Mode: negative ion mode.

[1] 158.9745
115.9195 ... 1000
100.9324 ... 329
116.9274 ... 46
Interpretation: Likely inorganic or metal-containing ion. Estimated probability 0.80. Observed at 6.0 min. CE 30.

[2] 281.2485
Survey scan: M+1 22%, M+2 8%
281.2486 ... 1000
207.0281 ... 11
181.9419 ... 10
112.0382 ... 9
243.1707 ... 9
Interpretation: Ion formula C18H33O2-; adduct and structure open. May be an in-source fragment. Observed at 6.0 min. CE 30.

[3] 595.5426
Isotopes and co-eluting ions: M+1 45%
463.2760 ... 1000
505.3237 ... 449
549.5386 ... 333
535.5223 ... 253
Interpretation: Ion formula probably C36H71N2O4-. Some main peaks are unassigned, so the spectrum may be mixed. Observed at 6.0 min. CE 30.

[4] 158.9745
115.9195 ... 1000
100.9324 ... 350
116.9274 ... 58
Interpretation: Likely inorganic or metal-containing ion. Estimated probability 0.80. Observed at 6.0 min. CE 30.

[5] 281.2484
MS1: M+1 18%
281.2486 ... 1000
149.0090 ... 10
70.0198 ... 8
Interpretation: Ion formula C18H33O2-; adduct and structure open. May be an in-source fragment. Observed at 6.0 min. CE 30.

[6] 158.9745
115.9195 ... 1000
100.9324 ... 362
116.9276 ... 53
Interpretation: Likely inorganic or metal-containing ion. Estimated probability 0.80. Observed at 6.1 min. CE 30.

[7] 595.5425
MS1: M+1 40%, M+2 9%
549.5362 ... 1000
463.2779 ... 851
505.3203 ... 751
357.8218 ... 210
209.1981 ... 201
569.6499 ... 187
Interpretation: Ion formula C36H71N2O4-; adduct and structure open. A better scan would help confirm this. Some main peaks are unassigned, so the spectrum may be mixed. Observed at 6.1 min. CE 30.

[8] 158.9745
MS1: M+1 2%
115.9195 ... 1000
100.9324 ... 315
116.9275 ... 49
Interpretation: Likely inorganic or metal-containing ion. Estimated probability 0.80. Observed at 6.1 min. CE 30.

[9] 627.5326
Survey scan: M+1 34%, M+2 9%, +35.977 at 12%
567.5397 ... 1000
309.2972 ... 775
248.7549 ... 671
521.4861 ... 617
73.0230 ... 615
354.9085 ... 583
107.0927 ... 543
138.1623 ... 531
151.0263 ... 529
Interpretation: Likely inorganic or metal-containing ion. A better scan would help confirm this. Estimated probability 0.78. Observed at 6.1 min. CE 30.

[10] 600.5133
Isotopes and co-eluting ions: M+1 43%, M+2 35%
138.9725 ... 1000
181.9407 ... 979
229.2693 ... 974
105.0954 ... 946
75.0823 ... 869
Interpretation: Ion formula probably C36H71ClNO3-. Another ion of the same compound would help confirm this. Some main peaks are unassigned, so the spectrum may be mixed. Observed at 6.1 min. CE 30.

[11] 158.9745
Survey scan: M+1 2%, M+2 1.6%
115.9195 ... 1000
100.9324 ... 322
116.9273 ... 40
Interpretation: Likely inorganic or metal-containing ion. Estimated probability 0.80. Observed at 6.1 min. CE 30.

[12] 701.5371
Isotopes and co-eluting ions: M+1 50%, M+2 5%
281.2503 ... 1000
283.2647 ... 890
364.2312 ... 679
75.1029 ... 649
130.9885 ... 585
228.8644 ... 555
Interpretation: Ion formula probably C43H73O7-. A better scan would help confirm this. Some main peaks are unassigned, so the spectrum may be mixed. Observed at 6.2 min. CE 30.

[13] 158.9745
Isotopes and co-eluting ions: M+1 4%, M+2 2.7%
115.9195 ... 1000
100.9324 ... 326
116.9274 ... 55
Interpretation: Likely inorganic or metal-containing ion. Estimated probability 0.80. Observed at 6.2 min. CE 30.

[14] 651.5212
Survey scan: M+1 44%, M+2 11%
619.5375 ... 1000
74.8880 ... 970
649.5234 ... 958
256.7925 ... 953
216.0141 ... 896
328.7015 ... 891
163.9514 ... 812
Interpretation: Likely inorganic or metal-containing ion. Estimated probability 0.65. Observed at 6.2 min. CE 30.

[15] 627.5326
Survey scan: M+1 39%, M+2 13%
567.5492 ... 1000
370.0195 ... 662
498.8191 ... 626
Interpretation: Likely inorganic or metal-containing ion. A better scan would help confirm this. Estimated probability 0.78. Observed at 6.2 min. CE 30.

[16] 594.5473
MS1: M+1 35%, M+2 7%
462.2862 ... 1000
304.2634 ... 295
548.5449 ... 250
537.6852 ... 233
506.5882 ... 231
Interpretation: Ion formula probably C37H72NO4-. Observed at 6.2 min. CE 30.

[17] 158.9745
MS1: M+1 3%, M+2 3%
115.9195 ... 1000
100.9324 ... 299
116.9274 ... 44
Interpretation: Likely inorganic or metal-containing ion. Estimated probability 0.80. Observed at 6.2 min. CE 30.

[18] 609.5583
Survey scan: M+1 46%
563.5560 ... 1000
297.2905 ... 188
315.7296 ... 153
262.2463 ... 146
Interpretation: Ion formula probably C37H73N2O4-. Observed at 6.3 min. CE 30.

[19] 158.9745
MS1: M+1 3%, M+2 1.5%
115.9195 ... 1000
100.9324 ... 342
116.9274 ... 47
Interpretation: Likely inorganic or metal-containing ion. Estimated probability 0.80. Observed at 6.3 min. CE 30.

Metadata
Species: Homo sapiens
Acquired on: Thermo Q Exactive HF hybrid Orbitrap
Study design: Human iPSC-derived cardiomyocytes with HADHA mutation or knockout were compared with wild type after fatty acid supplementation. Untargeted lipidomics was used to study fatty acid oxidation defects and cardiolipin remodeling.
Sample metadata: mass range: lowmz; treatment: fatty acid supplementation; time: 12 days; genotype: wild type; method: reversed phase C18, negative mode; material: iPSC-derived cardiomyocytes
Data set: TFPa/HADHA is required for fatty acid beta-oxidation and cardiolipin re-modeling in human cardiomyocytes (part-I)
